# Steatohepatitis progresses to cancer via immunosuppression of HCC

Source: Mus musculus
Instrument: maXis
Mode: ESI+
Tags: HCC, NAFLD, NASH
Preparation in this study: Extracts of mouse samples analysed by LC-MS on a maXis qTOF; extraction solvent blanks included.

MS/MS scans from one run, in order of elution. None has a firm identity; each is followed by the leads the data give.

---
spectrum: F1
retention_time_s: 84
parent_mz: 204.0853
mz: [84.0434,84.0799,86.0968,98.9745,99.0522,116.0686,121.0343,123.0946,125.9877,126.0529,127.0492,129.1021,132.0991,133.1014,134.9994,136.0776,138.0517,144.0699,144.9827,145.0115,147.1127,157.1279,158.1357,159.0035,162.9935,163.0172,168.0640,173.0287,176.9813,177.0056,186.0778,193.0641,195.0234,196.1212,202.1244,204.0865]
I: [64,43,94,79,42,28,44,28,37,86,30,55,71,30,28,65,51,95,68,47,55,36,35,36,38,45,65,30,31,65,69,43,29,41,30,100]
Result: Ion formula probably C8H14NO5+. May be an in-source fragment. Some main peaks are unassigned, so the spectrum may be mixed.

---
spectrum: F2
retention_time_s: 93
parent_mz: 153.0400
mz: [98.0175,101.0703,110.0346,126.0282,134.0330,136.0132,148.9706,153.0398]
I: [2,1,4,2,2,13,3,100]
ann: [null,null,"C4H4N3O+ (HNCO lost)","C4H4N3O2+ (HCN lost)",null,null,null,"C5H5N4O2+ (precursor)"]
Result: Tentatively Oxypurinol, O=c1nc2[nH][nH]cc-2c(=O)[nH]1 (C5H4N4O2, [M+H]+).
Candidates for C5H4N4O2 [M+H]+, with the chance of each: Oxypurinol, O=c1nc2[nH][nH]cc-2c(=O)[nH]1, p=61% | 3-hydroxy-7H-purin-6-one, O=c1ncn(O)c2nc[nH]c12, p=5% | other, p=34%

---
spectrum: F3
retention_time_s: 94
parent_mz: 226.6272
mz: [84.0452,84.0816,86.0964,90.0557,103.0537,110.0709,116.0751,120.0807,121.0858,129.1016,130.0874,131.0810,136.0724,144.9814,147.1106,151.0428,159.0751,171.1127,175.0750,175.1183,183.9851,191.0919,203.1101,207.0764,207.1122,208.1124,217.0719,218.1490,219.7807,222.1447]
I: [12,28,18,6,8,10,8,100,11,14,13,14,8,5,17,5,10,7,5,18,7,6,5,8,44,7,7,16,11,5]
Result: No annotation.

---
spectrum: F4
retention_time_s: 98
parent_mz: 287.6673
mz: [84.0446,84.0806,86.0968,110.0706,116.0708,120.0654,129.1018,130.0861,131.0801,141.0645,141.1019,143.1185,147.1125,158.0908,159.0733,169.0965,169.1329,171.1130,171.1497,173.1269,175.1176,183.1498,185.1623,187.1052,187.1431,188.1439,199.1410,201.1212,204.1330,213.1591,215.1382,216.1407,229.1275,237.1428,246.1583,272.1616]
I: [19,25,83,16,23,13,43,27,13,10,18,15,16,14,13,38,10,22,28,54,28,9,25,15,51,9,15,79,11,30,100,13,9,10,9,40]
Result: Fragments with one fitting formula: 86.0968 C5H12N+, 84.0806 C5H10N+, 84.0446 C4H6NO+.

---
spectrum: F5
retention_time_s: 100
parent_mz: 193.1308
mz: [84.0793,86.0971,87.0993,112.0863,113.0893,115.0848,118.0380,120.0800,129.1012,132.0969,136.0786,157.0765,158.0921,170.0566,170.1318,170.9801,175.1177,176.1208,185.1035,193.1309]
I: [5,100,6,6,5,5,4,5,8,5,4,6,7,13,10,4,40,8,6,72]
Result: Fragments with one fitting formula: 120.0800 C8H10N+, 86.0971 C5H12N+.

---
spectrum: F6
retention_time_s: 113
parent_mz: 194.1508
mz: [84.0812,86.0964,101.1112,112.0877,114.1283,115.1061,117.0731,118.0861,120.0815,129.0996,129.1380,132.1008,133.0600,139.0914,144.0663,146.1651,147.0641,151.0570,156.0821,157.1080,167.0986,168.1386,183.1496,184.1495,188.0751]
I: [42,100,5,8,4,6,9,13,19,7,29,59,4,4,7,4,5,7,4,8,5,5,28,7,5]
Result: Fragments with one fitting formula: 129.1380 C7H17N2+, 118.0861 C5H12NO2+, 86.0964 C5H12N+, 84.0812 C5H10N+.

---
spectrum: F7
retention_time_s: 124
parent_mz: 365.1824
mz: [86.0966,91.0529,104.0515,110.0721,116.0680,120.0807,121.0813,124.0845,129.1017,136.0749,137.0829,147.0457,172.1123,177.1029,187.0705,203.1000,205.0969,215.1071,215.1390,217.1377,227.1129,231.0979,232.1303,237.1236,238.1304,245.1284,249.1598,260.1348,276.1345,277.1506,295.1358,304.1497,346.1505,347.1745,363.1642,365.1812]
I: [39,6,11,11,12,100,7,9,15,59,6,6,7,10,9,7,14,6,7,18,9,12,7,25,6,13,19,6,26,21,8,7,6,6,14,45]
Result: Fragments with one fitting formula: 172.1123 C12H14N+, 120.0807 C8H10N+, 86.0966 C5H12N+.

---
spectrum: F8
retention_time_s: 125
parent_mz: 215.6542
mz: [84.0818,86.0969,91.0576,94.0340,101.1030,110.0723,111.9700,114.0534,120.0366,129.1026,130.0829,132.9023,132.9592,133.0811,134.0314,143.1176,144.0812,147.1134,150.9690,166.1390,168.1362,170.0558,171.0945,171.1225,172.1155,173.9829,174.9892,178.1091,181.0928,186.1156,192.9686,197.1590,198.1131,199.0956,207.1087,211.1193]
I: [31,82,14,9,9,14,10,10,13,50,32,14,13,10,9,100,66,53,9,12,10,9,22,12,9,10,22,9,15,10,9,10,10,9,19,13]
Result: Not annotated.

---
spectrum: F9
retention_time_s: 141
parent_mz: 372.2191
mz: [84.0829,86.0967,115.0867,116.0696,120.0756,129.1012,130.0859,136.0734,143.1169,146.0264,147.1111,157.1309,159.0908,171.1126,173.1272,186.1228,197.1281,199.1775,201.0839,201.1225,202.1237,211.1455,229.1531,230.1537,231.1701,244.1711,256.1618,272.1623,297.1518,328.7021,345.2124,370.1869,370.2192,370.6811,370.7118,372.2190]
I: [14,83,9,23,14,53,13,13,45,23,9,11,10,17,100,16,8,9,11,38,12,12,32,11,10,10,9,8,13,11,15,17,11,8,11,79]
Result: Fragments with one fitting formula: 159.0908 C10H11N2+, 116.0696 C5H10NO2+, 115.0867 C5H11N2O+, 86.0967 C5H12N+.

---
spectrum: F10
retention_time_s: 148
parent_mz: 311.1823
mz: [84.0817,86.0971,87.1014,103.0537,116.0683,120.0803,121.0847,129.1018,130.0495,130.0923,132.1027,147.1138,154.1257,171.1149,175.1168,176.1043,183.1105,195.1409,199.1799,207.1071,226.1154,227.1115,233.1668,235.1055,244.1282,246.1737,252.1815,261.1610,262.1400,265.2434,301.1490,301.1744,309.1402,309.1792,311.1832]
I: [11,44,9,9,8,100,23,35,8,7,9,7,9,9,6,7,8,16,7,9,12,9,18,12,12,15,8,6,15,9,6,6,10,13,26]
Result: Fragments with one fitting formula: 132.1027 C6H14NO2+, 120.0803 C8H10N+, 103.0537 C8H7+, 86.0971 C5H12N+, 84.0817 C5H10N+.

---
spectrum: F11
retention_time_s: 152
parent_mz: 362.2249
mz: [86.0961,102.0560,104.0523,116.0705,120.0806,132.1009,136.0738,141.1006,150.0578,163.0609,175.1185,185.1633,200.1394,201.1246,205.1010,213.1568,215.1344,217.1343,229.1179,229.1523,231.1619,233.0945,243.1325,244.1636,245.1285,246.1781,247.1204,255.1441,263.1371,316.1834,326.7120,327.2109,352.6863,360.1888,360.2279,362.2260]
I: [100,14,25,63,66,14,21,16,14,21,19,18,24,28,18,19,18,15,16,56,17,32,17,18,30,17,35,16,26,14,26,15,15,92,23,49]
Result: Mass differences fit C2H6O to 316.1834. Fragments with one fitting formula: 120.0806 C8H10N+, 116.0705 C5H10NO2+, 86.0961 C5H12N+.

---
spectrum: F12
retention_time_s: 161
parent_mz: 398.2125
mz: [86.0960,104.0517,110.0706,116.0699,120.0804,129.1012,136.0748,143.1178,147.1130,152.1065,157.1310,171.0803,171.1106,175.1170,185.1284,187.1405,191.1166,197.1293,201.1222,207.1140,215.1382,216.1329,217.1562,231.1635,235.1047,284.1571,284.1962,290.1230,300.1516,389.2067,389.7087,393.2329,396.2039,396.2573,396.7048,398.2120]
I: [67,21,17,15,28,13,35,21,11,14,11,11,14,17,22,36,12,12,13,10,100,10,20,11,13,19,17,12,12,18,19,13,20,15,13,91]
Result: Fragments with one fitting formula: 120.0804 C8H10N+, 116.0699 C5H10NO2+, 86.0960 C5H12N+.

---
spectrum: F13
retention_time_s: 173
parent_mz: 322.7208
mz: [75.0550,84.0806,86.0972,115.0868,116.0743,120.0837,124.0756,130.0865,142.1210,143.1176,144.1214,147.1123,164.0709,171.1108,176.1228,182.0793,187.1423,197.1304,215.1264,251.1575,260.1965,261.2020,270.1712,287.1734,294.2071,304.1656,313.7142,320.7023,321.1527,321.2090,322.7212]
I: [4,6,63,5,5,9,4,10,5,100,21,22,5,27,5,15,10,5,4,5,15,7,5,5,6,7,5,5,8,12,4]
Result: Fragments with one fitting formula: 86.0972 C5H12N+, 84.0806 C5H10N+.

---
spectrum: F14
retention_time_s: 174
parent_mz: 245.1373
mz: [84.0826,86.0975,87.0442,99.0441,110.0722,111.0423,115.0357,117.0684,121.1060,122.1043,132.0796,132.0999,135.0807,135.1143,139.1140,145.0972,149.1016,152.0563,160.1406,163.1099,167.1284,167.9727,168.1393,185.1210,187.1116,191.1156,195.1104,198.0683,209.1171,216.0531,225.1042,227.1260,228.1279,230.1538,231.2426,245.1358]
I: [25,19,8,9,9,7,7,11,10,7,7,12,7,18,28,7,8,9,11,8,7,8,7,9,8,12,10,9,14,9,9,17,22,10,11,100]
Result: Mass differences fit H2O to 227.1260, 2 H2O to 209.1171. Fragments with one fitting formula: 87.0442 C4H7O2+.

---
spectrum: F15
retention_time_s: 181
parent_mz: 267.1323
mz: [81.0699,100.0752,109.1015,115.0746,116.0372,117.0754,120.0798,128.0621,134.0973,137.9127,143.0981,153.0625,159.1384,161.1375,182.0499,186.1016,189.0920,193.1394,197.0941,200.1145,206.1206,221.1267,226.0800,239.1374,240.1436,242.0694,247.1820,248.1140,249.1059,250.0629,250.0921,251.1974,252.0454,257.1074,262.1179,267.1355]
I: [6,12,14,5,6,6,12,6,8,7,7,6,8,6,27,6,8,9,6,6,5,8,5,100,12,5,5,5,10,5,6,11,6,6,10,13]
ann: ["C6H9+","C5H10NO+","C8H13+","C6H11O2+",null,null,"C8H10N+",null,"C9H12N+",null,null,"C5H10N2NaO2+","C9H19O2+",null,null,null,null,null,null,null,null,"C10H18N2NaO2+ (CH2O2 lost)",null,"C10H20N2NaO3+ (CO lost)",null,null,null,null,null,null,null,null,null,null,null,null]
Result: Ion formula probably C11H20N2NaO4+. This spectrum alone may not be enough to confirm it.
